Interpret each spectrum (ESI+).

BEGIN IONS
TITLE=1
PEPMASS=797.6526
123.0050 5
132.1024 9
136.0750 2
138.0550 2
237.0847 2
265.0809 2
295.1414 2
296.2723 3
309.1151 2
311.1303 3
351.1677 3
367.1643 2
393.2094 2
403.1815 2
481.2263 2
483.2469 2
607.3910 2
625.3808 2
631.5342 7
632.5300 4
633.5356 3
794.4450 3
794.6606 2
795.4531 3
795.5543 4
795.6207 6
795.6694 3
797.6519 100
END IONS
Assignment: Small ions: 138.0550 C7H8NO2+, 132.1024 C6H14NO2+. Formula: undetermined. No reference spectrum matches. RT 8.6 min.

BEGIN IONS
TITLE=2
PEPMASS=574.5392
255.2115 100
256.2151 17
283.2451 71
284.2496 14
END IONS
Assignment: Formula candidates: C38H72NS+ (score 0.32, explains 72%). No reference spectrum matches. RT 7.5 min.

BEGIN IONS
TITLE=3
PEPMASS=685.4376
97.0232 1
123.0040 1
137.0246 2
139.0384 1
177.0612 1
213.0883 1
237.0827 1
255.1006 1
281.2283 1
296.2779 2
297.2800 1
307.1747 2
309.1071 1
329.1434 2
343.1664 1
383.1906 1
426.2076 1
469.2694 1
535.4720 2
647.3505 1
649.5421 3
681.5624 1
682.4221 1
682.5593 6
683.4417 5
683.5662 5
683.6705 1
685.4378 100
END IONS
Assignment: Ion formula C42H63NaO4P+; adduct and structure open. This ion alone may not settle the call. RT 7.9 min.

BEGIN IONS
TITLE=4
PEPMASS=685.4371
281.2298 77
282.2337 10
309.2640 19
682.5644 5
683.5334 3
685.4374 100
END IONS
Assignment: Ion formula C42H63NaO4P+; adduct and structure open. This ion alone may not settle the call. RT 7.3 min.

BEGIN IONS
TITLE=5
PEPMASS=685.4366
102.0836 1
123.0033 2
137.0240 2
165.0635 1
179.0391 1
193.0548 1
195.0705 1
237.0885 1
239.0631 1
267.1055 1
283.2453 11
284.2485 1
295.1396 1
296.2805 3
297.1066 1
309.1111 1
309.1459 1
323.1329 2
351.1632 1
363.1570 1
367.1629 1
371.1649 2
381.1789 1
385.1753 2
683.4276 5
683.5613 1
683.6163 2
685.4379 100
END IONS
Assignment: Ion formula C42H63NaO4P+; adduct and structure open. This ion alone may not settle the call. RT 8.6 min.

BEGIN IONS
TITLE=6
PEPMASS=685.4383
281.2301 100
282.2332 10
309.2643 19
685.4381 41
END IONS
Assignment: Ion formula C42H63NaO4P+; adduct and structure open. This ion alone may not settle the call. Some main peaks are unassigned, so the spectrum may be mixed. RT 7.3 min.

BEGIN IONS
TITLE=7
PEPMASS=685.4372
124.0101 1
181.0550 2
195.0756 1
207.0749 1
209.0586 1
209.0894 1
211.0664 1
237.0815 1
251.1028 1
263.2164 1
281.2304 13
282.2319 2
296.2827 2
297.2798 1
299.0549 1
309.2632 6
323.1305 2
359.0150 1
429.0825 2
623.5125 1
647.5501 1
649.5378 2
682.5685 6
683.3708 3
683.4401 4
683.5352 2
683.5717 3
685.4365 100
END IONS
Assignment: Ion formula C42H63NaO4P+; adduct and structure open. This ion alone may not settle the call. RT 7.3 min.

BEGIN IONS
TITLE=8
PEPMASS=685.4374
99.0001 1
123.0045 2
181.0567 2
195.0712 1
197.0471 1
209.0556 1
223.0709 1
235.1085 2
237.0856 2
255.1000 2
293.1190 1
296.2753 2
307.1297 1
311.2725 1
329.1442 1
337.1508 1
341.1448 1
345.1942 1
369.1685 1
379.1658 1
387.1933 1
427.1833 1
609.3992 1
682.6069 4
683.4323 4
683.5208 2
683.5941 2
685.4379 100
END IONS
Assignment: Ion formula C42H63NaO4P+; adduct and structure open. This ion alone may not settle the call. RT 8.0 min.

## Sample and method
Source: Pseudo-nitzschia multistriata
Acquired on: impact HD
Material: culture supernatant (exometabolome)
Extract: methanol; C18 solid phase extraction
Project: Pseudo-nitzschia multistriata
